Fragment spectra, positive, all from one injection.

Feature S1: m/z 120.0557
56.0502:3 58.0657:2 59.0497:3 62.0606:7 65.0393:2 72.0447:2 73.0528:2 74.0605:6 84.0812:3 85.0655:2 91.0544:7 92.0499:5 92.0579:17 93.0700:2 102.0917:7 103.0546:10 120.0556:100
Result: Ion formula probably C6H6N3+. This spectrum alone may not be enough to confirm it. It comes off at 21 s.

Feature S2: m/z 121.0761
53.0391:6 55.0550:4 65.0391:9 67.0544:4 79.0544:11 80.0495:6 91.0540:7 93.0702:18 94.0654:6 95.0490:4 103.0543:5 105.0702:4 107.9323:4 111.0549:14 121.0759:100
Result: The ion is C7H9N2+. It comes off at 27 s.

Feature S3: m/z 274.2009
55.0548:3 57.0704:10[C4H9+] 74.0969:100[C4H12N+] 98.0600:11[C5H8NO+ (C9H20O3 lost)] 126.0550:7[C6H8NO2+ (C8H20O2 lost)] 175.1630:3 177.8446:4
Result: Ion formula probably C14H28NO4+. Estimated probability 0.81. It comes off at 30 s.

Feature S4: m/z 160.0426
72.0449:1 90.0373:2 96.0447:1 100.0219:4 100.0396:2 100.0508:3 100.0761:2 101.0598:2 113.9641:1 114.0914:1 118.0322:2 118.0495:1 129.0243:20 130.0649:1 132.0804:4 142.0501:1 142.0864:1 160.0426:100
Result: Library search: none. Ranked ion formulas (unconfirmed): C6H10NO2S+ (64% of fragment height). Under C6H10NO2S+: assigned ions: 118.0322 C4H8NOS+, 101.0598 C5H9O2+, 100.0761 C5H10NO+, 100.0396 C4H6NO2+, 100.0219 C4H6NS+, 96.0447 C5H6NO+, 90.0373 C3H8NS+, 72.0449 C3H6NO+. Neutral losses: C2H4O2 to 100.0219. It comes off at 20 s.

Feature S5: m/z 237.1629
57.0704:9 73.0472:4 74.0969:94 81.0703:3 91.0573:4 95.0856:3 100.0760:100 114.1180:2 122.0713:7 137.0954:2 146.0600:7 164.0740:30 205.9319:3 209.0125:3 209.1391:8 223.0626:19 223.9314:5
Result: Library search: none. Ranked ion formulas (unconfirmed): C10H25N2O2S+ (54% of fragment height). The first would be C10H24N2O2S as [M+H]+. Under C10H25N2O2S+: assigned ions: 164.0740 C6H14NO2S+, 100.0760 C5H10NO+, 91.0573 C4H11S+, 74.0969 C4H12N+, 57.0704 C4H9+. It comes off at 19 s.

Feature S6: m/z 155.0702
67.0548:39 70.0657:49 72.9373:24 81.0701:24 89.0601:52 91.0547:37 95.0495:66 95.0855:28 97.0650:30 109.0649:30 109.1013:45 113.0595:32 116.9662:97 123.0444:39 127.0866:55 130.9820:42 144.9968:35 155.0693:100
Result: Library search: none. No formula scored well. Neutral losses: CH4O to 123.0444, C2H2O to 113.0595, C2H4O2 to 95.0495, CH2O2 + H2O to 91.0547. Low-mass fragments fit 123.0444 C7H7O2+, 113.0595 C6H9O2+, 109.0649 C7H9O+, 97.0650 C6H9O+, 95.0855 C7H11+, 95.0495 C6H7O+, 91.0547 C7H7+, 89.0601 C4H9O2+, 81.0701 C6H9+, 67.0548 C5H7+. It comes off at 27 s.

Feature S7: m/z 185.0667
57.0454:48[C2H5N2+ (C4H4N2O3 lost)] 60.0451:14[C2H6NO+ (C4H3N3O2 lost)] 70.0657:58[C4H8N+ (C2HN3O3 lost)] 72.0812:4 83.0245:72[C3H3N2O+ (C3H6N2O2 lost)] 85.0766:10[C4H9N2+ (C2N2O3 lost)] 86.0238:5[C3H4NO2+ (C3H5N3O lost)] 86.0965:6 100.0394:5[C4H6NO2+ (C2H3N3O lost)] 100.0507:8[C3H6N3O+ (C3H3NO2 lost)] 125.0458:73[C4H5N4O+ (C2H4O2 lost)] 125.0707:6 129.0295:100[C4H5N2O3+ (C2H4N2 lost)] 139.0866:12 153.1021:4 157.0968:14 167.0814:11 185.0663:96[precursor]
Result: Ion formula probably C6H9N4O3+. Estimated probability 0.59. It comes off at 23 s.

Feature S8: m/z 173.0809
53.0392:5[C4H5+ (C4H8O4 lost)] 71.0497:26[C4H7O+ (C4H6O3 lost)] 81.0340:61[C5H5O+ (C3H8O3 lost)] 82.0418:8 85.0652:12[C5H9O+ (C3H4O3 lost)] 89.0601:5[C4H9O2+ (C4H4O2 lost)] 95.0495:21[C6H7O+ (C2H6O3 lost)] 98.0365:11 99.0444:6[C5H7O2+ (C3H6O2 lost)] 109.0286:26[C6H5O2+ (C2H8O2 lost)] 113.0599:100[C6H9O2+ (C2H4O2 lost)] 114.0915:12 123.0441:8[C7H7O2+ (CH6O2 lost)] 127.0392:6[C6H7O3+ (C2H6O lost)] 131.1178:5 141.0545:31[C7H9O3+ (CH4O lost)] 155.0700:14[C8H11O3+ (H2O lost)] 173.0802:11[precursor]
Result: C8H13O4+; most likely C8H12O4 as [M+H]+. No structure assigned. Estimated probability 0.85. It comes off at 18 s.
Chance of each structure for C8H12O4 [M+H]+: COC1C=CC(=O)C(C)(OC)O1 (in silico): 5% | 4,6-dimethoxy-6-methyl-2H-pyran-5-one, COC1=CCOC(C)(OC)C1=O: 4% | 5-hydroxy-2,4-dimethoxy-5-methylcyclopent-2-en-1-one, COC1=CC(OC)C(C)(O)C1=O: 3% | something else: 88%

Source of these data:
Organism or sample type: Streptomyces sp.
MS platform: Q Exactive HF
Data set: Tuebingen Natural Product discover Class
Keywords: Natural compounds, Streptomyces
